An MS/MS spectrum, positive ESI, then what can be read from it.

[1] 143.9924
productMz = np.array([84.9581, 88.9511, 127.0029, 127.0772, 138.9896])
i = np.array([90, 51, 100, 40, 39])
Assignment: Likely inorganic or metal-containing ion. This scan alone may not settle the call. Estimated probability 0.61. RT 1.0 min.

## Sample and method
Organism: Homo sapiens
Instrument: maXis
Preparation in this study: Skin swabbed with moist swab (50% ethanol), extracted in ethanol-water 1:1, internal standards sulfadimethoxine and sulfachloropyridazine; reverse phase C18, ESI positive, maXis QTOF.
Sample metadata: material: facial skin swab; extract: ethanol-water 1:1; clinical group: healthy; method: C18 reverse phase, ESI positive, maXis
Dataset: Shiseido skin samples
Keywords: skin, beauty products
